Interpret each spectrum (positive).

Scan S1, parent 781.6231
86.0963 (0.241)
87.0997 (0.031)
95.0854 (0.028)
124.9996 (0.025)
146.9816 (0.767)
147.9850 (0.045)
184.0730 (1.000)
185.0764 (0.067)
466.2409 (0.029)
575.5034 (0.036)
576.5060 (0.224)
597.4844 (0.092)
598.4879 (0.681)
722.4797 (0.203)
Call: [M+H]+ of SM 40:4;O2, C45H85N2O6P. It comes off at 25.0 min.

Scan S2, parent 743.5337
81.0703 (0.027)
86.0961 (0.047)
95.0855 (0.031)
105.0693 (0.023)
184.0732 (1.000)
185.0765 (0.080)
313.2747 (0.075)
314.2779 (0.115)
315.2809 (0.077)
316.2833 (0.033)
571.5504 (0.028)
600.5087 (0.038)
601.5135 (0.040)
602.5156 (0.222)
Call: Tentative formulas, best first: C40H76N2O8P+ (79% of fragment height). It comes off at 25.0 min.

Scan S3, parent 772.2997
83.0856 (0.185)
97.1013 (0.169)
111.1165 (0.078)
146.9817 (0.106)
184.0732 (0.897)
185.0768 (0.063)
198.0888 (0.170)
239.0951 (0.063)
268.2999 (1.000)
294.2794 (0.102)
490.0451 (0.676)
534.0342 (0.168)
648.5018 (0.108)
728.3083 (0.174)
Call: Losses from the precursor: CO2 to 728.3083. Low-mass fragments fit 111.1165 C8H15+, 97.1013 C7H13+, 83.0856 C6H11+. It comes off at 25.0 min.

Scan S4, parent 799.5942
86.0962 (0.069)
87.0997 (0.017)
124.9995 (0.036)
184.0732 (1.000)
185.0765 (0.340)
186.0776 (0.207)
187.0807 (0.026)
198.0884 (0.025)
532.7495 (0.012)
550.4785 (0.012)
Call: A weak lead: PC 36:4, C44H80NO8P, [M+NH4]+. This ion alone may not settle the call. It comes off at 25.0 min.
Assigned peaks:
  86.0962 C5H12N+
  184.0732 C5H15NO4P+

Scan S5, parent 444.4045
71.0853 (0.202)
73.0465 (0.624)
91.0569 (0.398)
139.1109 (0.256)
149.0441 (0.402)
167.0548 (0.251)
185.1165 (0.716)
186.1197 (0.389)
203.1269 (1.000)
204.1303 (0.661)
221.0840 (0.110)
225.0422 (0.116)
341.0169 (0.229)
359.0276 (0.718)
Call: C26H54NO4+; most likely C26H50O4 as [M+NH4]+. No structure assigned. Some main peaks are unassigned, so the spectrum may be mixed. It comes off at 25.0 min.

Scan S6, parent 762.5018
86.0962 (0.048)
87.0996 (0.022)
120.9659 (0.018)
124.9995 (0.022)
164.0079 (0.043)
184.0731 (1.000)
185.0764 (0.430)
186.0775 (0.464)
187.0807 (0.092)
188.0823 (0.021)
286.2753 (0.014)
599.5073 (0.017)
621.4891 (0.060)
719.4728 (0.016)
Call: Ion formula probably C41H74NNaO8P+. Class: Glycerophospholipids. It comes off at 25.0 min.
Assigned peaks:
  86.0962 C5H12N+
  164.0079 C2H8NNaO4P+

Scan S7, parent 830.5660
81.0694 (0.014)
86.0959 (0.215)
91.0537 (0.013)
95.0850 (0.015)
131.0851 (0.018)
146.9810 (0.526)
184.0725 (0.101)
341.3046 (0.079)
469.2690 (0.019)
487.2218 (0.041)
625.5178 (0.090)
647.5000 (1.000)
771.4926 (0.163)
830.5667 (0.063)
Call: C46H82NNaO8P+; most likely C46H82NO8P as [M+Na]+. No structure assigned. Class: Glycerophospholipids. It comes off at 25.1 min.
Assigned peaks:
  86.0959 C5H12N+
  146.9810 C2H5NaO4P+
  341.3046 C21H41O3+
  487.2218 C25H37NaO6P+
  625.5178 C41H69O4+
  771.4926 C43H73NaO8P+
  830.5667 C46H82NNaO8P+ precursor

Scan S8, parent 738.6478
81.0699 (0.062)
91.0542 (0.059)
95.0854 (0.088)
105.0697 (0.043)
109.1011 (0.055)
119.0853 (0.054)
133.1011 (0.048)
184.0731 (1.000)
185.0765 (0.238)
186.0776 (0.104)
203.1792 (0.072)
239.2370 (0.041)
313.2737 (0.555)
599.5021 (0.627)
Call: Low-mass fragments fit 119.0853 C9H11+, 109.1011 C8H13+, 95.0854 C7H11+, 91.0542 C7H7+, 81.0699 C6H9+. It comes off at 25.1 min.

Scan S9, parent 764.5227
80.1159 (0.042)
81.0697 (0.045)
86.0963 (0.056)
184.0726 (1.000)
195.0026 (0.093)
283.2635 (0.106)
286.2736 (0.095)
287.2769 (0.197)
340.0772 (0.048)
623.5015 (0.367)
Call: Ion formula probably C43H75NO8P+. Class: Glycerophospholipids. It comes off at 25.1 min.
Assigned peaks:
  81.0697 C6H9+
  86.0963 C5H12N+
  184.0726 C5H15NO4P+
  286.2736 C17H36NO2+
  623.5015 C41H67O4+

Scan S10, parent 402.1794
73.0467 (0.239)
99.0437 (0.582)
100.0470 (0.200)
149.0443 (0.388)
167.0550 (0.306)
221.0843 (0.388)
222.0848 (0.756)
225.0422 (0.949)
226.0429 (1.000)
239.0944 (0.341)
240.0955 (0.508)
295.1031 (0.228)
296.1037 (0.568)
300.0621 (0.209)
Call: Low-mass fragments fit 149.0443 C5H9O5+, 99.0437 C5H7O2+. It comes off at 25.1 min.

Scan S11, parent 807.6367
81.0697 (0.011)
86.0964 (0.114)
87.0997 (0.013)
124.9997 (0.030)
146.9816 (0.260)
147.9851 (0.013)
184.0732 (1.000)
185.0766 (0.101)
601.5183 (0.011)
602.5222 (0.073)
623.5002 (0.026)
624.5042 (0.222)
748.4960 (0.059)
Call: A weak lead: SM 42:5;O2, C47H87N2O6P, [M+H]+. It comes off at 25.1 min.
Assigned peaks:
  86.0964 C5H12N+
  184.0732 C5H15NO4P+

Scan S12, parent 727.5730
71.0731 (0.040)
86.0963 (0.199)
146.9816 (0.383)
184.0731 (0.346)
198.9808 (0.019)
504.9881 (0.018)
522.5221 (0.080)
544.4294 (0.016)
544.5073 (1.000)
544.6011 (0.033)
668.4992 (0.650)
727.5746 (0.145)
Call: C39H81N2NaO6P+; most likely C39H81N2O6P as [M+Na]+. No structure assigned. It comes off at 25.1 min.
Assigned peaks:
  86.0963 C5H12N+
  146.9816 C2H5NaO4P+
  522.5221 C34H68NO2+
  544.5073 C36H66NO2+
  668.4992 C36H72NNaO6P+
  727.5746 C39H81N2NaO6P+ precursor

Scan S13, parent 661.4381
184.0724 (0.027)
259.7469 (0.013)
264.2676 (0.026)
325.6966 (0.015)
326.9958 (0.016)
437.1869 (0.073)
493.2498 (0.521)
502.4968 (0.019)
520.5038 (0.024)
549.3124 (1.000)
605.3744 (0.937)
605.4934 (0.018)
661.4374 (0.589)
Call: Losses from the precursor: C4H8 to 605.3744. Tentative formulas, best first: C32H61N4O10+ (84% of fragment height). It comes off at 25.1 min.

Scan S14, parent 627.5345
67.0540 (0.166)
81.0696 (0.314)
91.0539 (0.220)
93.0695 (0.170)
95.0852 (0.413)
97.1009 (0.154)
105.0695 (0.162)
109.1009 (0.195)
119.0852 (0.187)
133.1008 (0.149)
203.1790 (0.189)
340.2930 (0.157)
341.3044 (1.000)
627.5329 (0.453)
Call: Ion formula probably C41H71O4+. It comes off at 25.1 min.
Assigned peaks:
  67.0540 C5H7+
  81.0696 C6H9+
  91.0539 C7H7+
  93.0695 C7H9+
  95.0852 C7H11+
  97.1009 C7H13+
  105.0695 C8H9+
  109.1009 C8H13+
  119.0852 C9H11+
  133.1008 C10H13+
  203.1790 C15H23+
  341.3044 C21H41O3+
  627.5329 C41H71O4+ precursor

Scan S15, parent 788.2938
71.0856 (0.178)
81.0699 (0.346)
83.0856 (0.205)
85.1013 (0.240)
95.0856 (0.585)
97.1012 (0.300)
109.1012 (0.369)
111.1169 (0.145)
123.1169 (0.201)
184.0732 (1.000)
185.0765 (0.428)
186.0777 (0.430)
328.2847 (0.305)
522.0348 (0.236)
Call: Low-mass fragments fit 123.1169 C9H15+, 111.1169 C8H15+, 109.1012 C8H13+, 97.1012 C7H13+, 95.0856 C7H11+, 85.1013 C6H13+, 83.0856 C6H11+, 81.0699 C6H9+, 71.0856 C5H11+. It comes off at 25.2 min.

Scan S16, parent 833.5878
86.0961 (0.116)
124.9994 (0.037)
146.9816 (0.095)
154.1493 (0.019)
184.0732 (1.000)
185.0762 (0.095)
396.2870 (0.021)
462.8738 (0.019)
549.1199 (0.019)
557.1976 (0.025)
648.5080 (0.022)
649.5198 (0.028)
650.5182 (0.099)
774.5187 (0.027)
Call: Composition C46H84NNaO8P+; not identified further. Class: Glycerophospholipids. The selected precursor is its M+1 isotope peak. It comes off at 25.2 min.

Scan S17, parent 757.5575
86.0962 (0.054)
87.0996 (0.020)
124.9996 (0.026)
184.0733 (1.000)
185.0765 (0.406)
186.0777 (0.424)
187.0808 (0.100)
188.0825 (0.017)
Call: Probably PC 34:3, C42H78NO8P, as [M+H]+. The selected precursor is its M+1 isotope peak. It comes off at 25.2 min.

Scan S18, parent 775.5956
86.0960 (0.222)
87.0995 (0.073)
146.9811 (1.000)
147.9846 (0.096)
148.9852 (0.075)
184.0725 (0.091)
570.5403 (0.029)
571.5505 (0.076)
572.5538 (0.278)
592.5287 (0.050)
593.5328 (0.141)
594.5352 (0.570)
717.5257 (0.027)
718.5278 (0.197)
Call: Ion formula probably C42H84N2O8P+. A better scan would help confirm this. It comes off at 25.2 min.

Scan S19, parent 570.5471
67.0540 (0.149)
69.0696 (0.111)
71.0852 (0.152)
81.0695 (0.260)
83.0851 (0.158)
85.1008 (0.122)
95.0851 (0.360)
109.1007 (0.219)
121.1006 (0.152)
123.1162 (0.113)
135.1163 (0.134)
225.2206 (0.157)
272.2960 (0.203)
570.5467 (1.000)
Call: Tentative formulas, best first: C35H72NO4+ (90% of fragment height). Assuming C35H72NO4+: fragments: 225.2206 C15H29O+, 135.1163 C10H15+, 123.1162 C9H15+, 121.1006 C9H13+, 109.1007 C8H13+, 95.0851 C7H11+, 85.1008 C6H13+, 83.0851 C6H11+, 81.0695 C6H9+, 71.0852 C5H11+, 69.0696 C5H9+, 67.0540 C5H7+. It comes off at 25.2 min.

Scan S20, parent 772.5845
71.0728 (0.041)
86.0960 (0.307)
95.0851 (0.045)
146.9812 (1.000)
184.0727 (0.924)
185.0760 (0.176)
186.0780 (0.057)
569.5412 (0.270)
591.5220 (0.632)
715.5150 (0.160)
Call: Composition C43H83NO8P+; not identified further. Class: Glycerophospholipids. It comes off at 25.2 min.
Assigned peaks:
  86.0960 C5H12N+
  95.0851 C7H11+
  184.0727 C5H15NO4P+
  591.5220 C37H69NO4+•
  715.5150 C39H74NO8P+•

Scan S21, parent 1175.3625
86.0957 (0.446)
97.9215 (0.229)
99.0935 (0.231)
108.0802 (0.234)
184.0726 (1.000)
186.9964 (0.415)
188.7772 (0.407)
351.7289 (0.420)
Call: Low-mass fragments fit 108.0802 C7H10N+, 86.0957 C5H12N+. It comes off at 25.3 min.

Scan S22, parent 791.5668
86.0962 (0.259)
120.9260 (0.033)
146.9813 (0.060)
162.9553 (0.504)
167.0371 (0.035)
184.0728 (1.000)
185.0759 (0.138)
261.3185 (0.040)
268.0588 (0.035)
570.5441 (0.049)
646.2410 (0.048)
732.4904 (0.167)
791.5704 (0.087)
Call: Losses from the precursor: C3H9N to 732.4904. Low-mass fragments fit 86.0962 C5H12N+. It comes off at 25.3 min.

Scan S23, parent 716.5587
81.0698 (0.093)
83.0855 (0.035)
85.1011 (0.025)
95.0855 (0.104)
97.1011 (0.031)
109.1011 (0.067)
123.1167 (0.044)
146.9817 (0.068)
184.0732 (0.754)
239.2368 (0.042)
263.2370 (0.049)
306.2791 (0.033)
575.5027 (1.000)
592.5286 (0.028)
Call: A weak lead: PE 35:0, C40H80NO8P, [M+H-H2O]+. A better scan would help confirm this. It comes off at 25.3 min.
Assigned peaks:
  81.0698 C6H9+
  95.0855 C7H11+
  109.1011 C8H13+
  123.1167 C9H15+
  184.0732 C5H15NO4P+
  239.2368 C16H31O+
  263.2370 C18H31O+
  575.5027 C37H67O4+

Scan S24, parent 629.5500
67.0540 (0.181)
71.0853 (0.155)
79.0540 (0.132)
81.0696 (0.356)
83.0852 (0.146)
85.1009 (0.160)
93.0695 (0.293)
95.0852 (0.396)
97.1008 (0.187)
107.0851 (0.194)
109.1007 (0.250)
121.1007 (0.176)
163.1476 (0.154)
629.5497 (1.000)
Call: Ion formula probably C41H73O4+. It comes off at 25.4 min.
Assigned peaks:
  67.0540 C5H7+
  71.0853 C5H11+
  79.0540 C6H7+
  81.0696 C6H9+
  83.0852 C6H11+
  85.1009 C6H13+
  93.0695 C7H9+
  95.0852 C7H11+
  97.1008 C7H13+
  107.0851 C8H11+
  109.1007 C8H13+
  121.1007 C9H13+
  163.1476 C12H19+
  629.5497 C41H73O4+ precursor

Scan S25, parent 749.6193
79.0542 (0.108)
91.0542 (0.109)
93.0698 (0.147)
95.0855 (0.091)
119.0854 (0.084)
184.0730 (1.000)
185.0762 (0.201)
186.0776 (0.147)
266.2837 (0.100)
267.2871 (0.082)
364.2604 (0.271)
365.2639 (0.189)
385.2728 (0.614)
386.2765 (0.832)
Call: Low-mass fragments fit 119.0854 C9H11+, 95.0855 C7H11+, 93.0698 C7H9+, 91.0542 C7H7+, 79.0542 C6H7+. Tentative formulas, best first: C41H86N2O7P+ (97% of fragment height). It comes off at 25.4 min.

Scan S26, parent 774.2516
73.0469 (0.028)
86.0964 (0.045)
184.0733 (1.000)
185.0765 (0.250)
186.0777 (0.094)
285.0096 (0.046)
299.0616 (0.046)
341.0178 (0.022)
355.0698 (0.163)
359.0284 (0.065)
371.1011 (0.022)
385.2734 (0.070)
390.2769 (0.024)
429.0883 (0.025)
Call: Reads as siloxane background ion. It comes off at 25.4 min.

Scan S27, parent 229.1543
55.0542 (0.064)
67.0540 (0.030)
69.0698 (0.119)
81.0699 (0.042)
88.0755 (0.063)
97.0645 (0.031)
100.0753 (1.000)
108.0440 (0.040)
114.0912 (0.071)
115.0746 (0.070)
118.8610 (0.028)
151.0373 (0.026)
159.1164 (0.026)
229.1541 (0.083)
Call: Ion formula probably C11H21N2O3+. It comes off at 25.4 min.
Assigned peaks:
  55.0542 C4H7+
  69.0698 C5H9+
  81.0699 C6H9+
  88.0755 C4H10NO+
  100.0753 C5H10NO+
  114.0912 C6H12NO+
  115.0746 C6H11O2+
  229.1541 C11H21N2O3+ precursor

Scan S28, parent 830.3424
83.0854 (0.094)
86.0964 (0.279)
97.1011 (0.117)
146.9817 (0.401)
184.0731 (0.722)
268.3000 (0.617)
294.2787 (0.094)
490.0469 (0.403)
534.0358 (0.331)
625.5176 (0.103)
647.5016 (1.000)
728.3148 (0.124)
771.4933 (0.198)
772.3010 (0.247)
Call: Low-mass fragments fit 97.1011 C7H13+, 86.0964 C5H12N+, 83.0854 C6H11+. It comes off at 25.4 min.

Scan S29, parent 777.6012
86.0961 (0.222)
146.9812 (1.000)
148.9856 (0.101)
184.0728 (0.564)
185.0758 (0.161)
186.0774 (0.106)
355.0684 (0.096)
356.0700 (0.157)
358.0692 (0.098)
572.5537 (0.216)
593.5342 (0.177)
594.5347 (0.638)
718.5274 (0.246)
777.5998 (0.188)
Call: Losses from the precursor: C3H9N to 718.5274. Low-mass fragments fit 86.0961 C5H12N+. It comes off at 25.4 min.

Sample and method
Species: Homo sapiens
MS platform: Orbitrap Eclipse
Preparation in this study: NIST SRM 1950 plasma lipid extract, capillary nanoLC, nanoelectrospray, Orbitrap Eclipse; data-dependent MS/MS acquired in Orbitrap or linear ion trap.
Sample: material: plasma (NIST SRM 1950 reference material)
Title: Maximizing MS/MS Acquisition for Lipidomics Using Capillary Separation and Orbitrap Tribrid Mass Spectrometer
Keywords: lipidomics, nanoLC, tribrid instrument
Accession: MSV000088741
